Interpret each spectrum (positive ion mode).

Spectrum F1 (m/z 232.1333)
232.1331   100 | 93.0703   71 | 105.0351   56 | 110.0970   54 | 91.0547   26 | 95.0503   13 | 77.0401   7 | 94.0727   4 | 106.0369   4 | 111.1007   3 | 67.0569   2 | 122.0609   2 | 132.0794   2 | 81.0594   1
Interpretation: Ion formula probably C14H18NO2+. This ion alone may not settle the call. Estimated probability 0.78. Eluted at 3.7 min.
Peak assignments: 91.0547 = C7H7+; 93.0703 = C7H9+; 95.0503 = C6H7O+; 110.0970 = C7H12N+; 232.1331 = C14H18NO2+ (precursor)

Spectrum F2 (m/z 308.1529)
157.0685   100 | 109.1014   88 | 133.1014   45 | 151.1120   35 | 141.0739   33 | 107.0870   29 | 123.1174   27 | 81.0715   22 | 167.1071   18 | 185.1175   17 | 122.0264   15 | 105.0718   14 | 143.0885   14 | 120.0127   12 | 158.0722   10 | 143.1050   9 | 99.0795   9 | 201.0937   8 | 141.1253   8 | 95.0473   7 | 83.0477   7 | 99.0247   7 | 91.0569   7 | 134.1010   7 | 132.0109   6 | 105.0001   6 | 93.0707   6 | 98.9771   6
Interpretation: Ion C13H26NO5S+, likely [M+H]+ of C13H25NO5S; structure open. Estimated probability 0.78. Eluted at 3.9 min.
Peak assignments: 91.0569 = C4H11S+; 93.0707 = C7H9+; 105.0001 = C3H5O2S+; 109.1014 = C8H13+; 122.0264 = C3H8NO2S+; 123.1174 = C9H15+; 132.0109 = C4H6NO2S+; 133.1014 = C10H13+; 134.1010 = C6H16NS+; 141.0739 = C8H13S+; 143.0885 = C8H15S+; 151.1120 = C10H15O+; 157.0685 = C8H13OS+; 167.1071 = C10H15O2+; 185.1175 = C10H17O3+

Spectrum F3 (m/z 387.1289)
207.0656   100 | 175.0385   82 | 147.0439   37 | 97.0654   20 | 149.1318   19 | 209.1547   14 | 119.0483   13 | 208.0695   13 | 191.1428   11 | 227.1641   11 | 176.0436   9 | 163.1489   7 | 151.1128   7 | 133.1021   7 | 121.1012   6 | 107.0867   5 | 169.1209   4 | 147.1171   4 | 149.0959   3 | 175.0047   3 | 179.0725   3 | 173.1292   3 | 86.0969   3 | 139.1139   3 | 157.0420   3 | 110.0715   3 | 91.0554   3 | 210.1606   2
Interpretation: Likely Sinapoylhexoside, COc1cc(C=CC(=O)OC2OC(CO)C(O)C(O)C2O)cc(OC)c1O or a close isomer (C17H22O10, [M+H]+). Likely class: Cinnamic acids and derivatives. Estimated probability 0.73. Eluted at 3.4 min.
Possible structures for C17H22O10 [M+H]+ (probability): 0.11 COc1cc(C=CC(=O)OCC2OC(O)C(O)C(O)C2O)cc(OC)c1O; 0.10 Sinapoylhexoside, COc1cc(C=CC(=O)OC2OC(CO)C(O)C(O)C2O)cc(OC)c1O; 0.79 something else
Peak assignments: 97.0654 = C6H9O+; 107.0867 = C8H11+; 121.1012 = C9H13+; 133.1021 = C10H13+; 147.0439 = C9H7O2+; 149.1318 = C11H17+; 151.1128 = C10H15O+; 163.1489 = C12H19+; 175.0385 = C10H7O3+; 191.1428 = C13H19O+; 207.0656 = C11H11O4+; 209.1547 = C13H21O2+

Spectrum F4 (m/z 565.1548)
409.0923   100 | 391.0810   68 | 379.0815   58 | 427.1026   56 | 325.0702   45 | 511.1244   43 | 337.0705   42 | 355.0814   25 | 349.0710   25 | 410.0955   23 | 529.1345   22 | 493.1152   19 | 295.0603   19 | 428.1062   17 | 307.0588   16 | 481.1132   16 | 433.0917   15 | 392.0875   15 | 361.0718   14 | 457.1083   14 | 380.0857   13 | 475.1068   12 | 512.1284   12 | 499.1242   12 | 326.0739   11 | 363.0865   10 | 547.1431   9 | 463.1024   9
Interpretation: Composition C26H29O14+; not identified further. Eluted at 3.5 min.

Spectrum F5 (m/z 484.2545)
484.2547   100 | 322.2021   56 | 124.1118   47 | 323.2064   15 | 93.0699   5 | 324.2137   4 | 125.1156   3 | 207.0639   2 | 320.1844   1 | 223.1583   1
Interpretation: Ion C24H38NO9+, likely [M+H]+ of C24H37NO9; structure open. Estimated probability 0.83. Eluted at 3.7 min.
Peak assignments: 93.0699 = C7H9+; 124.1118 = C8H14N+; 322.2021 = C18H28NO4+; 484.2547 = C24H38NO9+ (precursor)

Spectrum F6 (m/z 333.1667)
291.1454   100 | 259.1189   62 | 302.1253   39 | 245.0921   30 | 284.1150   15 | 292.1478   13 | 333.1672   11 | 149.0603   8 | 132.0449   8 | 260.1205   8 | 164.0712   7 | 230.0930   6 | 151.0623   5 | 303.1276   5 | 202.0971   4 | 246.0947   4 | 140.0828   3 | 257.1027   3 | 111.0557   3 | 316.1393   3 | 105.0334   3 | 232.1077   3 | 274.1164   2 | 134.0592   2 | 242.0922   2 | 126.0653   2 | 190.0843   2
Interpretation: Ion C15H21N6O3+, likely [M+H]+ of C15H20N6O3; structure open. Estimated probability 0.71. Eluted at 3.6 min.
Peak assignments: 132.0449 = C8H6NO+; 149.0603 = C9H9O2+; 151.0623 = C6H7N4O+; 164.0712 = C9H10NO2+; 202.0971 = C11H12N3O+; 230.0930 = C12H12N3O2+; 245.0921 = C13H13N2O3+ (C2H8N4 lost); 259.1189 = C13H15N4O2+ (C2H6N2O lost); 284.1150 = C14H14N5O2+ (CH7NO lost); 291.1454 = C14H19N4O3+ (CH2N2 lost); 302.1253 = C14H16N5O3+ (CH5N lost); 333.1672 = C15H21N6O3+ (precursor)

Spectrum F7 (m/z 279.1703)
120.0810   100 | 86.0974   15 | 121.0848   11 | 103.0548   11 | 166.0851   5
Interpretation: Tentatively H-Phe-Leu-OH, CC(C)CC(NC(=O)C(N)Cc1ccccc1)C(=O)O or a related isomer (C15H22N2O3, [M+H]+). Likely class: Carboxylic acids and derivatives. Estimated probability 0.55. Eluted at 3.5 min.
Peak assignments: 86.0974 = C5H12N+; 103.0548 = C8H7+; 120.0810 = C8H10N+

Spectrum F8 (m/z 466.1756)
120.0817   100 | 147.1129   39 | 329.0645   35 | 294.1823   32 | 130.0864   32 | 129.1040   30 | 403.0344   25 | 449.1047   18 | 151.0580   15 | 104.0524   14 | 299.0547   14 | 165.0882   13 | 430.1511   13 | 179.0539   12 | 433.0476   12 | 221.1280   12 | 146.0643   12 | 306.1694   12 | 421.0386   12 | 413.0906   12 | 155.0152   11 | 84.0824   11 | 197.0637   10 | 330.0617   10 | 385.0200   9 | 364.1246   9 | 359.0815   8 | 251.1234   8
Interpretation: Fragments with one fitting formula: 147.1129 C6H15N2O2+, 130.0864 C6H12NO2+. Eluted at 3.6 min.

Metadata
Source given for the study: food metagenome
Instrument: maXis
Preparation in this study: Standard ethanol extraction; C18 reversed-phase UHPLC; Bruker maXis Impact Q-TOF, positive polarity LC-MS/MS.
Study design: Untargeted metabolomics survey of many fruits, vegetables and herbs as part of the Global FoodOmics project. Each food item is extracted with ethanol and profiled by LC-MS/MS, with solvent blanks between samples.
Method: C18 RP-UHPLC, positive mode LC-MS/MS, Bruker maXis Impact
Material: mini orange bell pepper
Extract: ethanol
Project: GFOP - Food - Plate2 fruit vegetable
